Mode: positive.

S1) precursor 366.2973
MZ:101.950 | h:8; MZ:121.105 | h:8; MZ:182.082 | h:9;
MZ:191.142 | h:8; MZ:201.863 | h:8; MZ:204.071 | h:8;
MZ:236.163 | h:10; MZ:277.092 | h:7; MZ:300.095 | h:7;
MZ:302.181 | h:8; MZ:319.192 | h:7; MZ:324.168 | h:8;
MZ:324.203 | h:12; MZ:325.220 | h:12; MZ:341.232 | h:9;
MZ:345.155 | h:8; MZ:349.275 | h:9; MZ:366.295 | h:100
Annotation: Ion formula C20H41NNaO3+; adduct and structure open. This ion alone may not settle the call. Observed at 8.7 min.

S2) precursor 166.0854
MZ:93.069 | h:8 | ann:C7H9+; MZ:100.078 | h:9; MZ:102.064 | h:8;
MZ:103.054 | h:33 | ann:C8H7+; MZ:107.052 | h:8; MZ:118.008 | h:7;
MZ:118.066 | h:9 | ann:C8H8N+; MZ:119.069 | h:8; MZ:120.031 | h:8;
MZ:120.080 | h:100 | ann:C8H10N+; MZ:121.083 | h:17; MZ:131.048 | h:11 | ann:C9H7O+;
MZ:135.055 | h:9; MZ:142.018 | h:9; MZ:143.004 | h:9;
MZ:151.090 | h:7; MZ:164.142 | h:21; MZ:166.086 | h:14 | ann:C9H12NO2+ precursor
Annotation: Likely formula C9H11NO2 ([M+H]+, ion C9H12NO2+). Estimated probability 0.86. Observed at 0.6 min.

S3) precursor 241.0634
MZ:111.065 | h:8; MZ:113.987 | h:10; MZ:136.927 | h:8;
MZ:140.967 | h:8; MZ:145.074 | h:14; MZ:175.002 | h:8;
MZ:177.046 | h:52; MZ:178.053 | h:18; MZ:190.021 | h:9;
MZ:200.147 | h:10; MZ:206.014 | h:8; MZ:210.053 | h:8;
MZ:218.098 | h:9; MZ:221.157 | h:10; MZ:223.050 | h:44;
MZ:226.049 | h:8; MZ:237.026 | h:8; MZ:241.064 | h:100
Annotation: Mass differences fit H2O to 223.050, CH2O2 + H2O to 177.046. Formula candidates: C13H9N2O3+ (40% of fragment height). The first would be C13H8N2O3 as [M+H]+. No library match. Observed at 0.6 min.

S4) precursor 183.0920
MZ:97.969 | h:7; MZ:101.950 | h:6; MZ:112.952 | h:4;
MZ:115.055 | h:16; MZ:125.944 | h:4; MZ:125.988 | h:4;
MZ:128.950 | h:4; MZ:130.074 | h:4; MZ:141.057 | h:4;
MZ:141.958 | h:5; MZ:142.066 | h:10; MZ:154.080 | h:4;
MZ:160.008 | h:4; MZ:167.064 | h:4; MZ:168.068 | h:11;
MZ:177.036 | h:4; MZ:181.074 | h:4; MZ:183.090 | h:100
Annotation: Ion formula probably C12H11N2+. Observed at 3.4 min.

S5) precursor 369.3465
MZ:173.128 | h:7 | ann:C8H17N2O2+; MZ:207.180 | h:7; MZ:221.187 | h:6;
MZ:245.939 | h:7; MZ:253.994 | h:6; MZ:282.279 | h:98 | ann:C18H36NO+;
MZ:283.283 | h:15; MZ:311.200 | h:6; MZ:328.197 | h:7;
MZ:329.179 | h:6; MZ:329.206 | h:7; MZ:334.290 | h:10;
MZ:335.134 | h:8; MZ:335.291 | h:6; MZ:336.955 | h:6;
MZ:351.294 | h:9; MZ:360.023 | h:6; MZ:369.346 | h:100 | ann:C22H45N2O2+ precursor
Annotation: Ion formula probably C22H45N2O2+. This scan alone may not settle the call. Estimated probability 0.70. Observed at 9.1 min.

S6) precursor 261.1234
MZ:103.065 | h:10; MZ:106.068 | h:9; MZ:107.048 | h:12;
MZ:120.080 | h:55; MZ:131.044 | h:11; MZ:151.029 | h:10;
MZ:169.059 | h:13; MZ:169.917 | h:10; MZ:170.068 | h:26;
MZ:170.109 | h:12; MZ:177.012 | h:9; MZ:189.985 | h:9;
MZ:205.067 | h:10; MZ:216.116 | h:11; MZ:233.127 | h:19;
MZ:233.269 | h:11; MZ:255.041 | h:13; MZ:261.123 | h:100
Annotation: Ion formula C14H17N2O3+; adduct and structure open. This scan alone may not settle the call. Observed at 3.1 min.

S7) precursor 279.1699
MZ:91.051 | h:6 | ann:C2H7N2O2+; MZ:93.077 | h:5; MZ:103.055 | h:14 | ann:C8H7+;
MZ:120.082 | h:100 | ann:C8H10N+; MZ:121.085 | h:12; MZ:132.105 | h:8;
MZ:136.079 | h:6; MZ:137.095 | h:6 | ann:C9H13O+; MZ:149.020 | h:7;
MZ:171.110 | h:6; MZ:173.920 | h:6; MZ:186.945 | h:6;
MZ:228.997 | h:6; MZ:233.166 | h:10 | ann:C14H21N2O+; MZ:234.917 | h:6;
MZ:262.149 | h:6; MZ:272.996 | h:6; MZ:279.170 | h:33 | ann:C15H23N2O3+ precursor
Annotation: Likely formula C15H22N2O3 ([M+H]+, ion C15H23N2O3+). Class: Carboxylic acids and derivatives. Estimated probability 0.87. Observed at 3.5 min.

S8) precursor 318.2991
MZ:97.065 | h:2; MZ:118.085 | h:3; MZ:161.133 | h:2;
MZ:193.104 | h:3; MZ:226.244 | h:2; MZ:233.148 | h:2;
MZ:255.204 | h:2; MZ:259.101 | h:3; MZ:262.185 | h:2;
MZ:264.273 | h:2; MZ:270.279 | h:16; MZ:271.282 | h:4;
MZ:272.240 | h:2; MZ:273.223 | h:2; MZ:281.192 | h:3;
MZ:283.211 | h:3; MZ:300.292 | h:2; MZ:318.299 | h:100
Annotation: Ion formula probably C18H40NO3+. This scan alone may not settle the call. Observed at 8.2 min.

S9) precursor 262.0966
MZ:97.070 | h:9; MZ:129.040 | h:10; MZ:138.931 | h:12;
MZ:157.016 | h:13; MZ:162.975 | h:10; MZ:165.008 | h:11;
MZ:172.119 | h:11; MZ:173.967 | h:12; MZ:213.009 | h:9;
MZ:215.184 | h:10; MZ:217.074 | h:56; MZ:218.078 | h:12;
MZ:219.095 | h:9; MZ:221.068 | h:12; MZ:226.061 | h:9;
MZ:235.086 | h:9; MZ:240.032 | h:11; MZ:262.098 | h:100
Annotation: Mass differences fit HCN to 235.086, CH3NO to 217.074. No confident formula. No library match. Observed at 3.6 min.

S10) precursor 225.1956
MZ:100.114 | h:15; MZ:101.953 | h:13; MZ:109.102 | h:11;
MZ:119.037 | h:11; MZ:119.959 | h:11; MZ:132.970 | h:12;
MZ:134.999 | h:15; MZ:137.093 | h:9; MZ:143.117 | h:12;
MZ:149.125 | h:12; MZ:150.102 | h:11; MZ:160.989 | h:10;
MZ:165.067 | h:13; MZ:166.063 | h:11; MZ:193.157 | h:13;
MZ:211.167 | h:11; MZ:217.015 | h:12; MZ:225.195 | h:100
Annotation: [M+H]+ of C13H24N2O; best candidate, uncertain: Dicyclohexylurea, O=C(NC1CCCCC1)NC1CCCCC1. Observed at 6.7 min.

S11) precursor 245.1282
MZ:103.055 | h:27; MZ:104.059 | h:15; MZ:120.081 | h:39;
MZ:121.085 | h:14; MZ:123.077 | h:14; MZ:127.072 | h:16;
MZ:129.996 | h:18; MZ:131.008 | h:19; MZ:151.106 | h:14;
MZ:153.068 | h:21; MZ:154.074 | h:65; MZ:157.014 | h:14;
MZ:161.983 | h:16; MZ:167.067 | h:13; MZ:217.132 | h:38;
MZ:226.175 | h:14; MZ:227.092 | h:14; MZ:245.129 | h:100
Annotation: Tentatively cyclo(L-Phe-D-Pro), O=C1NC(Cc2ccccc2)C(=O)N2CCCC12 or a related isomer (C14H16N2O2, [M+H]+). Observed at 3.6 min.

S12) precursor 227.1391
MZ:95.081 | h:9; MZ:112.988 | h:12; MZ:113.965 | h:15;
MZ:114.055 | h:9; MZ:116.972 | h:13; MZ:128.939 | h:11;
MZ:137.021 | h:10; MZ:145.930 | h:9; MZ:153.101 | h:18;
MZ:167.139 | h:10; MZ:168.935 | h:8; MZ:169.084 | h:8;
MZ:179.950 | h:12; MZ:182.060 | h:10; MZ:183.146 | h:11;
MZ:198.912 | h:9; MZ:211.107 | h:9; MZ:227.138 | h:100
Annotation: Ion formula C11H19N2O3+; adduct and structure open. This scan alone may not settle the call. Observed at 2.3 min.

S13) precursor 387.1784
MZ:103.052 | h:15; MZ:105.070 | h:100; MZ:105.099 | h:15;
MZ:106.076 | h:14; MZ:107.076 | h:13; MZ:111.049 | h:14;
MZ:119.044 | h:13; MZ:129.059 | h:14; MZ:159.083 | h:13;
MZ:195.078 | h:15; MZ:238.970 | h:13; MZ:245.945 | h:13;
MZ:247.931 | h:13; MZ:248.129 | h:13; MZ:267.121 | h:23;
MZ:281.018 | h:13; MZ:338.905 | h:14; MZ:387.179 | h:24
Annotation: Ion formula probably C22H27O6+. This scan alone may not settle the call. Much of the strong signal is not assigned to this ion. Observed at 7.2 min.

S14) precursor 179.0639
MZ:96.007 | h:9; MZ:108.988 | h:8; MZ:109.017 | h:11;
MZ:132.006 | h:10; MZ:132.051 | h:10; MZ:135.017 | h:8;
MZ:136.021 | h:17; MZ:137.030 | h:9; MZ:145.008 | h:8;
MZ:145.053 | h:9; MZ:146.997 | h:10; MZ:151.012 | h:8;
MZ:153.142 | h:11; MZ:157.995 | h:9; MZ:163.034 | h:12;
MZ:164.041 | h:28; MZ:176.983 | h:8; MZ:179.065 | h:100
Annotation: Ion formula probably C9H11N2S+. Observed at 3.2 min.

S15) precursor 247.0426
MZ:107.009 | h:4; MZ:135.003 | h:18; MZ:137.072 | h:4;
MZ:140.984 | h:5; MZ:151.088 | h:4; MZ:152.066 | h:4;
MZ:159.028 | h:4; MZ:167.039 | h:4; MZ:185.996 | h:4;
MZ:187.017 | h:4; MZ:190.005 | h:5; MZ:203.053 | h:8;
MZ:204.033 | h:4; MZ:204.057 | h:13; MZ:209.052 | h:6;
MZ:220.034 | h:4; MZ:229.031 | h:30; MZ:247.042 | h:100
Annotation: Mass differences fit H2O to 229.031, HNCO to 204.033, CO2 to 203.053. No confident formula. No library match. Observed at 0.3 min.

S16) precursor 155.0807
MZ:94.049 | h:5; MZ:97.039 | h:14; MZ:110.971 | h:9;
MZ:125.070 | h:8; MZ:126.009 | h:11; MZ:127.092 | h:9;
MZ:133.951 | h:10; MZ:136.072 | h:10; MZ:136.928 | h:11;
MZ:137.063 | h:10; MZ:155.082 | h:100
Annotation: Ion formula probably C7H11N2O2+. This scan alone may not settle the call. Observed at 0.5 min.

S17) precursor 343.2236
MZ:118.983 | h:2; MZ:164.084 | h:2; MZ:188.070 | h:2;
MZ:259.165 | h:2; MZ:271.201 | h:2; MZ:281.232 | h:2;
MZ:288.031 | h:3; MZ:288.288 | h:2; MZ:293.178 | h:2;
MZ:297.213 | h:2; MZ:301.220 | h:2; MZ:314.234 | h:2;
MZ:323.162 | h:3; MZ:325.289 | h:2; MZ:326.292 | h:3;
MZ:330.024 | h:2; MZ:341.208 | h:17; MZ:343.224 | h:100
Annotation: Ion formula probably C20H32NaO3+. This ion alone may not settle the call. Observed at 9.0 min.

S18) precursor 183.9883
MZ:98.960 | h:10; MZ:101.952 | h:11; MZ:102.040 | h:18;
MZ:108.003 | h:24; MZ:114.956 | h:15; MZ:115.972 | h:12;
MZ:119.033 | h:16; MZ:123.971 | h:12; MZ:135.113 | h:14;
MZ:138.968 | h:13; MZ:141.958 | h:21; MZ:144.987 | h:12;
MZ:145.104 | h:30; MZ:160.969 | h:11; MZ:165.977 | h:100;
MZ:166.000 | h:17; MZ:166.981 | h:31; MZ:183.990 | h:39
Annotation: Ion formula probably C7H6NOS2+. The call may need more than this one scan. Much of the strong signal is not assigned to this ion. Observed at 5.2 min.

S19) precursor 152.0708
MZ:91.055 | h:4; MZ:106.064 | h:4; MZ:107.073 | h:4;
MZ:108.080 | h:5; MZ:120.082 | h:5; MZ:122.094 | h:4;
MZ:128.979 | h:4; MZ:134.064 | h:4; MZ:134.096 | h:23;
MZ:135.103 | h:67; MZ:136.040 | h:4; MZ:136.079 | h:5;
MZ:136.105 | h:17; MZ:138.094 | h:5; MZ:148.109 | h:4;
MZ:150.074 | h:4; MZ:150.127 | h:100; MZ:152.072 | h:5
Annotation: Ion formula probably C8H10NO2+. This ion alone may not settle the call. Much of the strong signal is not assigned to this ion. Observed at 0.4 min.

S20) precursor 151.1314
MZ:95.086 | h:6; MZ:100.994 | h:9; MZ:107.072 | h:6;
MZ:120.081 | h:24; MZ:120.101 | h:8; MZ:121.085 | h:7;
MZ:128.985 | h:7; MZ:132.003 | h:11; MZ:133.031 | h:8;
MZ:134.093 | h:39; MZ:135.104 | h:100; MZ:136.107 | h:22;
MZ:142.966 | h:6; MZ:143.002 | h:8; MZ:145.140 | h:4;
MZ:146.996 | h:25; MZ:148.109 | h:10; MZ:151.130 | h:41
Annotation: Small ions: 120.101 C5H14NO2+. No confident formula. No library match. Observed at 2.4 min.

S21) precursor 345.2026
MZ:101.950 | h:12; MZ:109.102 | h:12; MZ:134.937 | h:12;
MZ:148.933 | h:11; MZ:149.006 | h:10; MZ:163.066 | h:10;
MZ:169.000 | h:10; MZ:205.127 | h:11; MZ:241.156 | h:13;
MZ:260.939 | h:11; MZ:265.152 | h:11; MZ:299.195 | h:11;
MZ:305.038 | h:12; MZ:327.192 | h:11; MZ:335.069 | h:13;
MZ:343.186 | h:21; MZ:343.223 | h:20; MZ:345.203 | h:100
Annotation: Mass differences fit H2O to 327.192, CH2O2 to 299.195. Small ions: 109.102 C8H13+. No confident formula. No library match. Observed at 7.8 min.

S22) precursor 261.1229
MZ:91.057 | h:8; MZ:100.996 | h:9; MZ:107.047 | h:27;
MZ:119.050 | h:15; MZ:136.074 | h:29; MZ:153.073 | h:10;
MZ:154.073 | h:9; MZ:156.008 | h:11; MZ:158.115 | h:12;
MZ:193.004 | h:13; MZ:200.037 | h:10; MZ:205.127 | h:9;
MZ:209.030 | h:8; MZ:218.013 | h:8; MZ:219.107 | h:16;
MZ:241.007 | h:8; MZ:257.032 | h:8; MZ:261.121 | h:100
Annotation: Tentatively cyclo(tyrosyl-prolyl), O=C1NC(Cc2ccc(O)cc2)C(=O)N2CCCC12 or a related isomer (C14H16N2O3, [M+H]+). Observed at 1.9 min.

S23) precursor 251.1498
MZ:98.982 | h:8; MZ:99.039 | h:8; MZ:100.994 | h:10;
MZ:123.053 | h:8; MZ:130.960 | h:7; MZ:154.071 | h:8;
MZ:166.059 | h:11 | ann:C7H8N3O2+; MZ:167.119 | h:23 | ann:C9H15N2O+; MZ:168.008 | h:7;
MZ:179.017 | h:8; MZ:189.005 | h:8; MZ:190.960 | h:7;
MZ:191.112 | h:9; MZ:193.101 | h:7; MZ:194.131 | h:23;
MZ:195.022 | h:7; MZ:195.112 | h:100 | ann:C10H15N2O2+; MZ:251.150 | h:36 | ann:C12H19N4O2+ precursor
Annotation: Likely formula C12H18N4O2 ([M+H]+, ion C12H19N4O2+). Class: Carboxylic acids and derivatives. This scan alone may not settle the call. Estimated probability 0.77. Observed at 0.5 min.
Possible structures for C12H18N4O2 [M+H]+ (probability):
- Cyclo(histidyl-leucyl), CC(C)CC1NC(=O)C(Cc2cnc[nH]2)NC1=O: 0.30
- something else: 0.70

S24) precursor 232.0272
MZ:97.057 | h:6; MZ:112.021 | h:24 | ann:C5H6NS+; MZ:112.039 | h:9 | ann:C5H6NO2+;
MZ:129.019 | h:7 | ann:C5H5O4+; MZ:140.016 | h:8 | ann:C6H6NOS+; MZ:144.017 | h:7;
MZ:147.030 | h:9 | ann:C5H7O5+; MZ:149.987 | h:7 | ann:C3H4NO4S+; MZ:153.996 | h:9 | ann:C6H4NO2S+;
MZ:157.014 | h:6 | ann:C6H5O5+; MZ:158.027 | h:9 | ann:C6H8NO2S+; MZ:159.005 | h:6;
MZ:168.011 | h:100 | ann:C7H6NO2S+; MZ:169.013 | h:15; MZ:186.019 | h:20;
MZ:214.015 | h:49 | ann:C8H8NO4S+; MZ:214.160 | h:7; MZ:232.027 | h:54 | ann:C8H10NO5S+ precursor
Annotation: Ion formula probably C8H10NO5S+. Estimated probability 0.59. Observed at 0.4 min.

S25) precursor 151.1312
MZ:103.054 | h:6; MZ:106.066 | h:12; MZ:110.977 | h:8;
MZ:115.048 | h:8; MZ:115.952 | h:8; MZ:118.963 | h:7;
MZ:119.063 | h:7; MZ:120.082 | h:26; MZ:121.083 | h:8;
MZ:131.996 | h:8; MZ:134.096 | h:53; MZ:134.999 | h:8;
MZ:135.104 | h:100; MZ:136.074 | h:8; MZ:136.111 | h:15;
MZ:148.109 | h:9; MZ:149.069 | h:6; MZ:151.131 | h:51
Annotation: Ion formula probably C10H16N+. The selected precursor is its M+1 isotope peak. Estimated probability 0.54. Observed at 4.5 min.

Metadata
Organism: Streptococcus pneumoniae
Mass spectrometer: maXis
Material: biofilm extract
Project: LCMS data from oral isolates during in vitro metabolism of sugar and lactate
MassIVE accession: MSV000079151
